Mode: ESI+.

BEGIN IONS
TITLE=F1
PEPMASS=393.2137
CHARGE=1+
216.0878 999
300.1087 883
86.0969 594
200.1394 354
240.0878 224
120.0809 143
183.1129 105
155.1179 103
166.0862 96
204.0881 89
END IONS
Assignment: Tentatively Leu-Asn-Phe, CC(C)CC(N)C(=O)NC(CC(N)=O)C(=O)NC(Cc1ccccc1)C(=O)O or a related isomer (C19H28N4O5, [M+H]+). Observed at 9.4 min.
Peak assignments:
- 240.0878 C11H14NO5+
- 216.0878 C9H14NO5+
- 204.0881 C8H14NO5+
- 200.1394 C9H18N3O2+
- 183.1129 C9H15N2O2+
- 166.0862 C9H12NO2+
- 155.1179 C8H15N2O+
- 120.0809 C8H10N+
- 86.0969 C5H12N+

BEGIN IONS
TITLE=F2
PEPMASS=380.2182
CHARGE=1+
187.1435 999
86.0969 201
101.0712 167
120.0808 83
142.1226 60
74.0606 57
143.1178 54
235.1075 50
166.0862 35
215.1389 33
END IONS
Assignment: Ion C19H30N3O5+, likely [M+H]+ of C19H29N3O5; structure open. Observed at 9.3 min.

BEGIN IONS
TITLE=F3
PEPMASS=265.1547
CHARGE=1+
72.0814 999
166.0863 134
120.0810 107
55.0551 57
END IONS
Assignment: [M+H]+ of C14H20N2O3; probably Valylphenylalanine, CC(C)C(N)C(=O)NC(Cc1ccccc1)C(=O)O or a near isomer. Likely class: Carboxylic acids and derivatives. Observed at 9.4 min.
Chance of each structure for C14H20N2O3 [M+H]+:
- 0.77 Valylphenylalanine, CC(C)C(N)C(=O)NC(Cc1ccccc1)C(=O)O
- 0.23 other
Peak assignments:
- 166.0863 C9H12NO2+
- 120.0810 C8H10N+
- 72.0814 C4H10N+
- 55.0551 C4H7+

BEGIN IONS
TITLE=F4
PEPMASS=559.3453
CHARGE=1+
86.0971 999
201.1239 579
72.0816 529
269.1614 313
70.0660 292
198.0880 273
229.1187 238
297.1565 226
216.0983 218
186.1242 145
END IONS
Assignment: Ion C25H47N6O8+, likely [M+H]+ of C25H46N6O8; structure open. Observed at 9.4 min.
Peak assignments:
- 229.1187 C10H17N2O4+
- 216.0983 C8H14N3O4+
- 201.1239 C9H17N2O3+
- 198.0880 C8H12N3O3+
- 186.1242 C8H16N3O2+
- 86.0971 C5H12N+
- 72.0816 C4H10N+
- 70.0660 C4H8N+

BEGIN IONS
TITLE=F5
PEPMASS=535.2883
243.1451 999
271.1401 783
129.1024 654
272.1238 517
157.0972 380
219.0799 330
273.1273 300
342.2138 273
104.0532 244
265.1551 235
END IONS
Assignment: Best ion formula, uncertain: C23H40N6NaO7+. This ion alone may not settle the call. Observed at 9.4 min.
Peak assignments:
- 265.1551 C14H21N2O3+
- 157.0972 C7H13N2O2+
- 129.1024 C6H13N2O+

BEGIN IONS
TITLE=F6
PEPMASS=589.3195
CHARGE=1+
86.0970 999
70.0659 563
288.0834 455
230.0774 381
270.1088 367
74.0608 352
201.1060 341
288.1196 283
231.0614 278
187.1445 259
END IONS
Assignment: Best ion formula, uncertain: C25H45N6O10+. This ion alone may not settle the call. Observed at 9.4 min.
Peak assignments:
- 288.1196 C11H18N3O6+
- 270.1088 C11H16N3O5+
- 231.0614 C8H11N2O6+
- 230.0774 C8H12N3O5+
- 187.1445 C9H19N2O2+
- 86.0970 C5H12N+
- 74.0608 C3H8NO+
- 70.0659 C4H8N+

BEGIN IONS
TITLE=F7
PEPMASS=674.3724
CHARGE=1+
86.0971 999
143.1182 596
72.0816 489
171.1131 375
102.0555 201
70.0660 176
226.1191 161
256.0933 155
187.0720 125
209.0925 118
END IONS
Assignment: Small ions: 102.0555 C4H8NO2+, 86.0971 C5H12N+, 72.0816 C4H10N+, 70.0660 C4H8N+. No confident formula. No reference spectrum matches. Observed at 9.4 min.

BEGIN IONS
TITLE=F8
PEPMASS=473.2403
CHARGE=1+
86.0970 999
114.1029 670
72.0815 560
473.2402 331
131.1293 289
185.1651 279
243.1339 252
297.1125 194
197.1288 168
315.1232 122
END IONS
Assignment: Ion C24H33N4O6+, likely [M+H]+ of C24H32N4O6; structure open. A better scan would help confirm this. Observed at 9.4 min.
Peak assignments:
- 473.2402 C24H33N4O6+ precursor
- 315.1232 C18H19O5+
- 297.1125 C18H17O4+
- 243.1339 C11H19N2O4+
- 197.1288 C10H17N2O2+
- 185.1651 C10H21N2O+
- 131.1293 C5H15N4+
- 114.1029 C5H12N3+
- 86.0970 C5H12N+
- 72.0815 C4H10N+

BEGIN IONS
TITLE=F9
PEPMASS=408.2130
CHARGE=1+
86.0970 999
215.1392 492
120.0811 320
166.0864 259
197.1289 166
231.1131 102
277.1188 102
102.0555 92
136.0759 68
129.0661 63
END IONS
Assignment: Tentatively Ile-Glu-Phe, CCC(C)C(N)C(=O)NC(CCC(=O)O)C(=O)NC(Cc1ccccc1)C(=O)O or a related isomer (C20H29N3O6, [M+H]+). Observed at 9.4 min.
Chance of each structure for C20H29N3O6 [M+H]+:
- 0.28 Ile-Glu-Phe, CCC(C)C(N)C(=O)NC(CCC(=O)O)C(=O)NC(Cc1ccccc1)C(=O)O
- 0.09 Leu-Glu-Phe, CC(C)CC(N)C(=O)NC(CCC(=O)O)C(=O)NC(Cc1ccccc1)C(=O)O
- 0.04 Glu-Ile-Phe, CCC(C)C(NC(=O)C(N)CCC(=O)O)C(=O)NC(Cc1ccccc1)C(=O)O
- 0.59 other
Peak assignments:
- 277.1188 C14H17N2O4+
- 231.1131 C13H15N2O2+
- 215.1392 C10H19N2O3+
- 197.1289 C10H17N2O2+
- 166.0864 C9H12NO2+
- 136.0759 C8H10NO+
- 129.0661 C5H9N2O2+
- 120.0811 C8H10N+
- 102.0555 C4H8NO2+
- 86.0970 C5H12N+

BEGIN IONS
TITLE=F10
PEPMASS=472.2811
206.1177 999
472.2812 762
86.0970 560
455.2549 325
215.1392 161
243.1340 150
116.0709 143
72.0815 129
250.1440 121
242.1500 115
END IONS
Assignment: Ion C26H38N3O5+, likely [M+H]+ of C26H37N3O5; structure open. A better scan would help confirm this. Observed at 9.3 min.
Chance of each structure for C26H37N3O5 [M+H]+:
- 0.13 COc1cc(CCC(=O)NCCCCNCCCNC(=O)CCc2ccc(O)cc2)ccc1O (in silico)
- 0.87 other
Peak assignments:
- 472.2812 C26H38N3O5+ precursor
- 455.2549 C26H35N2O5+
- 250.1440 C14H20NO3+
- 243.1340 C11H19N2O4+
- 242.1500 C11H20N3O3+
- 215.1392 C10H19N2O3+
- 206.1177 C12H16NO2+
- 116.0709 C5H10NO2+
- 86.0970 C5H12N+
- 72.0815 C4H10N+

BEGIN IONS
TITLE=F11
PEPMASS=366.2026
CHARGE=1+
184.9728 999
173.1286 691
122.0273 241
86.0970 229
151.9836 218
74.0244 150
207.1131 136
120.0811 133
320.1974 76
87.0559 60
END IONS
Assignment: Ion formula C18H28N3O5+; adduct and structure open. Much of the strong signal is not assigned to this ion. Observed at 9.4 min.

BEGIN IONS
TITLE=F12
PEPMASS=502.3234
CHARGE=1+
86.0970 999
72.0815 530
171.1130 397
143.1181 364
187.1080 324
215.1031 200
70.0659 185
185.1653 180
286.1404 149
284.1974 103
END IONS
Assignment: Ion C23H44N5O7+, likely [M+H]+ of C23H43N5O7; structure open. Observed at 9.3 min.
Peak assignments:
- 286.1404 C12H20N3O5+
- 284.1974 C14H26N3O3+
- 215.1031 C9H15N2O4+
- 187.1080 C8H15N2O3+
- 185.1653 C10H21N2O+
- 171.1130 C8H15N2O2+
- 143.1181 C7H15N2O+
- 86.0970 C5H12N+
- 72.0815 C4H10N+
- 70.0659 C4H8N+

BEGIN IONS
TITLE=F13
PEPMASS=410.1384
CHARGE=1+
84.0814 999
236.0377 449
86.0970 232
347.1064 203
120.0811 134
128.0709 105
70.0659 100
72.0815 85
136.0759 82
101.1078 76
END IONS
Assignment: Ion C18H24N3O6S+, likely [M+H]+ of C18H23N3O6S; structure open. Observed at 9.4 min.
Peak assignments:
- 347.1064 C17H19N2O4S+
- 236.0377 C11H10NO3S+
- 136.0759 C8H10NO+
- 128.0709 C6H10NO2+
- 120.0811 C8H10N+
- 101.1078 C5H13N2+
- 86.0970 C5H12N+
- 84.0814 C5H10N+
- 72.0815 C4H10N+
- 70.0659 C4H8N+

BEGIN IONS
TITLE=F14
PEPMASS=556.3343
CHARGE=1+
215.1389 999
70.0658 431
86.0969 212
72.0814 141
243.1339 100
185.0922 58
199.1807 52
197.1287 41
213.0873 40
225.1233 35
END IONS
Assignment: Best ion formula, uncertain: C26H46N5O8+. Observed at 9.3 min.
Peak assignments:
- 213.0873 C9H13N2O4+
- 199.1807 C11H23N2O+
- 197.1287 C10H17N2O2+
- 185.0922 C8H13N2O3+
- 86.0969 C5H12N+
- 72.0814 C4H10N+
- 70.0658 C4H8N+

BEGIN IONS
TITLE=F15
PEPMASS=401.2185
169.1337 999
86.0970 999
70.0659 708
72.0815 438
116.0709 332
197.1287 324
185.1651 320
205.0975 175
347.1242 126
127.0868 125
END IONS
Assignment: Tentatively CC(C)C(NC(=O)C1CCCN1)C(=O)NC(Cc1c[nH]c2ccccc12)C(=O)O or a related isomer (C21H28N4O4, [M+H]+). Observed at 9.3 min.
Chance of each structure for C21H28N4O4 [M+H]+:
- 0.54 CC(C)C(NC(=O)C1CCCN1)C(=O)NC(Cc1c[nH]c2ccccc12)C(=O)O
- 0.46 other
Peak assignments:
- 205.0975 C11H13N2O2+
- 197.1287 C10H17N2O2+
- 185.1651 C10H21N2O+
- 169.1337 C9H17N2O+
- 127.0868 C6H11N2O+
- 116.0709 C5H10NO2+
- 86.0970 C5H12N+
- 72.0815 C4H10N+
- 70.0659 C4H8N+

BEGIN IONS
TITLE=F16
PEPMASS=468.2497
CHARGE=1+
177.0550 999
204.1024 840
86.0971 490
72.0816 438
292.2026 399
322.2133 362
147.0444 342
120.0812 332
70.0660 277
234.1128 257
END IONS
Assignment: Tentatively COc1cc(C=CC(=O)N(CCCCN)CCCNC(=O)C=Cc2ccc(O)cc2)ccc1O or a related isomer (C26H33N3O5, [M+H]+). Observed at 9.4 min.
Chance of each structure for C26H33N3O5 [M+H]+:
- 0.08 COc1cc(C=CC(=O)N(CCCCN)CCCNC(=O)C=Cc2ccc(O)cc2)ccc1O
- 0.07 COc1cc(C=CC(=O)NCCCCNCCCNC(=O)C=Cc2ccc(O)cc2)ccc1O
- 0.06 COc1cc(C=CC(=O)NCCCN(CCCCN)C(=O)C=Cc2ccc(O)cc2)ccc1O
- 0.06 COc1cc(C=CC(=O)NCCCNCCCCNC(=O)C=Cc2ccc(O)cc2)ccc1O
- 0.73 other
Peak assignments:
- 322.2133 C17H28N3O3+
- 292.2026 C16H26N3O2+
- 234.1128 C13H16NO3+
- 204.1024 C12H14NO2+
- 177.0550 C10H9O3+
- 147.0444 C9H7O2+
- 120.0812 C8H10N+
- 86.0971 C5H12N+
- 72.0816 C4H10N+
- 70.0660 C4H8N+

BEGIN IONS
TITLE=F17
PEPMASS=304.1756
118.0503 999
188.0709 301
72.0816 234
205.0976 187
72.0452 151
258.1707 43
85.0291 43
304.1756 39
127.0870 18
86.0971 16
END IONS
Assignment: Best ion formula, uncertain: C14H26NO6+. Observed at 9.4 min.
Chance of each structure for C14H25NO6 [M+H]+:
- 0.23 CC(C)(C)OC(=O)CN(CC(=O)O)CC(=O)OC(C)(C)C
- 0.77 other
Peak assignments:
- 304.1756 C14H26NO6+ precursor
- 258.1707 C13H24NO4+
- 188.0709 C11H10NO2+
- 118.0503 C4H8NO3+
- 85.0291 C4H5O2+
- 72.0816 C4H10N+
- 72.0452 C3H6NO+

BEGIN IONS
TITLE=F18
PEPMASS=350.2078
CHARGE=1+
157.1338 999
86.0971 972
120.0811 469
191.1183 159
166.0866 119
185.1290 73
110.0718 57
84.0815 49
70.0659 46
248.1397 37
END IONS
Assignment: Tentatively Ala-Leu-Phe, CC(C)CC(NC(=O)C(C)N)C(=O)NC(Cc1ccccc1)C(=O)O or a related isomer (C18H27N3O4, [M+H]+). Likely class: Polypeptides. Observed at 9.4 min.
Chance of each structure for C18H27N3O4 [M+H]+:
- 0.40 Ala-Leu-Phe, CC(C)CC(NC(=O)C(C)N)C(=O)NC(Cc1ccccc1)C(=O)O
- 0.04 Ala-Ile-Phe, CCC(C)C(NC(=O)C(C)N)C(=O)NC(Cc1ccccc1)C(=O)O
- 0.03 Ala-Phe-Leu, CC(C)CC(NC(=O)C(Cc1ccccc1)NC(=O)C(C)N)C(=O)O
- 0.53 other
Peak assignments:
- 191.1183 C11H15N2O+
- 185.1290 C9H17N2O2+
- 166.0866 C9H12NO2+
- 157.1338 C8H17N2O+
- 120.0811 C8H10N+
- 110.0718 C5H8N3+
- 86.0971 C5H12N+
- 84.0815 C5H10N+
- 70.0659 C4H8N+

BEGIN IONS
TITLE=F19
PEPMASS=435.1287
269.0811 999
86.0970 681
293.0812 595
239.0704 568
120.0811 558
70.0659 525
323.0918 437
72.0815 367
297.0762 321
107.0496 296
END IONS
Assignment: Small ions: 120.0811 C8H10N+, 107.0496 C7H7O+, 86.0970 C5H12N+, 72.0815 C4H10N+, 70.0659 C4H8N+. Formula candidates: C15H24N4O9P+ (score 0.08, explains 97%). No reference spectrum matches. Observed at 9.3 min.

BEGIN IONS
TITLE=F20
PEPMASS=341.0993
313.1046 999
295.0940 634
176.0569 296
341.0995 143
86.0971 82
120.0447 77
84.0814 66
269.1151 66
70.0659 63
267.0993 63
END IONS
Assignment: Tentatively Nc1nc2ncc(CN(C=O)c3ccc(C(=O)O)cc3)nc2c(=O)[nH]1 (C15H12N6O4, [M+H]+). Observed at 9.3 min.
Chance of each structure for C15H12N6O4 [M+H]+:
- 0.54 Nc1nc2ncc(CN(C=O)c3ccc(C(=O)O)cc3)nc2c(=O)[nH]1
- 0.05 Nc1nc2ncc(CNc3ccc(C(=O)C(=O)O)cc3)nc2c(=O)[nH]1
- 0.41 other
Peak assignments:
- 341.0995 C15H13N6O4+ precursor
- 313.1046 C14H13N6O3+
- 295.0940 C14H11N6O2+
- 269.1151 C13H13N6O+
- 267.0993 C13H11N6O+
- 176.0569 C7H6N5O+
- 120.0447 C7H6NO+

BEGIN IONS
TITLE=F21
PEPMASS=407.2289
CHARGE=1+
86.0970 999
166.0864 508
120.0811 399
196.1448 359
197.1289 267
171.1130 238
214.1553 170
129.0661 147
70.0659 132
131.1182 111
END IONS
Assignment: Tentatively Gln-Ile-Phe, CCC(C)C(NC(=O)C(N)CCC(N)=O)C(=O)NC(Cc1ccccc1)C(=O)O or a related isomer (C20H30N4O5, [M+H]+). Observed at 9.3 min.
Chance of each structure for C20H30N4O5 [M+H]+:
- 0.22 Gln-Ile-Phe, CCC(C)C(NC(=O)C(N)CCC(N)=O)C(=O)NC(Cc1ccccc1)C(=O)O
- 0.08 Gln-Leu-Phe, CC(C)CC(NC(=O)C(N)CCC(N)=O)C(=O)NC(Cc1ccccc1)C(=O)O
- 0.70 other
Peak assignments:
- 214.1553 C10H20N3O2+
- 197.1289 C10H17N2O2+
- 196.1448 C10H18N3O+
- 171.1130 C8H15N2O2+
- 166.0864 C9H12NO2+
- 131.1182 C6H15N2O+
- 129.0661 C5H9N2O2+
- 120.0811 C8H10N+
- 86.0970 C5H12N+
- 70.0659 C4H8N+

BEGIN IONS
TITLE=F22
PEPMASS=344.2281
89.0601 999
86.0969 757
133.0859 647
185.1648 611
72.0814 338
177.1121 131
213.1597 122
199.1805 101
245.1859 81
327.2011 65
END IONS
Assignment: Best ion formula, uncertain: C14H34NO8+. Observed at 9.3 min.
Peak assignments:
- 327.2011 C14H31O8+
- 177.1121 C8H17O4+
- 133.0859 C6H13O3+
- 89.0601 C4H9O2+

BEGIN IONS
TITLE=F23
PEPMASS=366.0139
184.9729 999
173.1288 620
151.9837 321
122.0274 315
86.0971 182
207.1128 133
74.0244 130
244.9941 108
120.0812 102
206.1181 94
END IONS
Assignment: Small ions: 120.0812 C8H10N+, 86.0971 C5H12N+, 74.0244 C2H4NO2+. No confident formula. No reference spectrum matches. Observed at 9.4 min.

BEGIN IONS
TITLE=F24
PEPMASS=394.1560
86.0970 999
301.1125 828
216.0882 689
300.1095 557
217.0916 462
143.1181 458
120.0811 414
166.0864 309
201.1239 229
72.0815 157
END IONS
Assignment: Tentatively COC(=O)NC(C(=O)OC)C(O)Cc1c(C)nc2n(C)c3nc[nH]c3c(=O)n12 (C16H20N6O6, [M+H]+). The selected precursor is its M+1 isotope peak. Observed at 9.4 min.

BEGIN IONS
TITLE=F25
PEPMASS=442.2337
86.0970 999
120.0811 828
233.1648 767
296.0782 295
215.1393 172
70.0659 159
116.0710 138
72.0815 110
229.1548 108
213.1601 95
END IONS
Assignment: Ion C24H32N3O5+, likely [M+H]+ of C24H31N3O5; structure open. Observed at 9.4 min.
Chance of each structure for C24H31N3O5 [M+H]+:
- 0.20 Ile-Phe-Tyr, CCC(C)C(N)C(=O)NC(Cc1ccccc1)C(=O)NC(Cc1ccc(O)cc1)C(=O)O
- 0.80 other
Peak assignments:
- 233.1648 C14H21N2O+
- 229.1548 C11H21N2O3+
- 215.1393 C10H19N2O3+
- 213.1601 C11H21N2O2+
- 120.0811 C8H10N+
- 116.0710 C5H10NO2+
- 86.0970 C5H12N+
- 72.0815 C4H10N+
- 70.0659 C4H8N+

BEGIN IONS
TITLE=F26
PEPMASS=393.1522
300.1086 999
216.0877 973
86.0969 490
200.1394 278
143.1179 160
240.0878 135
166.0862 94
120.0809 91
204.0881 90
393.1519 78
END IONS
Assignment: Tentatively COC(=O)NC(C(=O)OC)C(O)Cc1c(C)nc2n(C)c3nc[nH]c3c(=O)n12 (C16H20N6O6, [M+H]+). Observed at 9.4 min.
Chance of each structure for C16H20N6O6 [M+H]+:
- 0.63 COC(=O)NC(C(=O)OC)C(O)Cc1c(C)nc2n(C)c3nc[nH]c3c(=O)n12
- 0.03 COC(=O)NC(CC(O)c1c(C)nc2n(C)c3nc[nH]c3c(=O)n12)C(=O)OC (in silico)
- 0.34 other
Peak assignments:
- 393.1519 C16H21N6O6+ precursor
- 300.1086 C11H16N4O6+•
- 216.0877 C9H14NO5+
- 166.0862 C9H12NO2+
- 143.1179 C7H15N2O+
- 120.0809 C8H10N+
- 86.0969 C5H12N+

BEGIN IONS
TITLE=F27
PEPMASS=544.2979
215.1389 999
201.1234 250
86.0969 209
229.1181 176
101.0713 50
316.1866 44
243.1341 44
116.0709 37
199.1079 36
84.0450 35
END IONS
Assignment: Best ion formula, uncertain: C24H42N5O9+. This ion alone may not settle the call. Observed at 9.3 min.
Peak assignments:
- 316.1866 C14H26N3O5+
- 243.1341 C11H19N2O4+
- 201.1234 C9H17N2O3+
- 101.0713 C4H9N2O+
- 86.0969 C5H12N+

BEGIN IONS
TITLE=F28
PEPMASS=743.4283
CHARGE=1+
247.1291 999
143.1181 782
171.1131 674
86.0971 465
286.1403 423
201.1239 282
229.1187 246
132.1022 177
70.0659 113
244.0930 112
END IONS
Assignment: Small ions: 86.0971 C5H12N+, 70.0659 C4H8N+. No confident formula. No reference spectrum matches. Observed at 9.4 min.

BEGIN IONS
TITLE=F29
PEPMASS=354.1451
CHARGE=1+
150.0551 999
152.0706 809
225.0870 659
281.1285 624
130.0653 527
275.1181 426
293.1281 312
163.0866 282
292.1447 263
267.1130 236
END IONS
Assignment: Ion C19H20N3O4+, likely [M+H]+ of C19H19N3O4; structure open. Observed at 9.4 min.
Chance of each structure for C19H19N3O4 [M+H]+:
- 0.46 Cc1ncc(CO)c(C2NC(C(=O)O)Cc3c2[nH]c2ccccc32)c1O
- 0.09 Cc1ncc(CO)c(C=NC(Cc2c[nH]c3ccccc23)C(=O)O)c1O
- 0.03 O=C(O)C1=CC(=CC=NC(Cc2c[nH]c3ccccc23)C(=O)O)CCN1
- 0.42 other
Peak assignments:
- 293.1281 C18H17N2O2+
- 292.1447 C18H18N3O+
- 281.1285 C17H17N2O2+
- 275.1181 C18H15N2O+
- 267.1130 C16H15N2O2+
- 225.0870 C10H13N2O4+
- 163.0866 C9H11N2O+
- 152.0706 C8H10NO2+
- 150.0551 C8H8NO2+
- 130.0653 C9H8N+

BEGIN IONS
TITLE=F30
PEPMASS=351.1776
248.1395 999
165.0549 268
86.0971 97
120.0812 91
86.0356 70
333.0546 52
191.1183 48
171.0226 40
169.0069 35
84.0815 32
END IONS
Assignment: Small ions: 120.0812 C8H10N+, 86.0971 C5H12N+. Formula candidates: C15H31N2O3S2+ (score 0.16, explains 81%). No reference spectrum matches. Observed at 9.3 min.

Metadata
Species: Mus musculus
Instrument: Q-Exactive
Study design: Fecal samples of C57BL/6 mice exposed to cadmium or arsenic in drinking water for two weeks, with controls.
This injection: medium: drinking water; strain: C57BL/6; material: feces; time: 2 weeks exposure; method: nanoLC Q-Exactive positive DDA
Data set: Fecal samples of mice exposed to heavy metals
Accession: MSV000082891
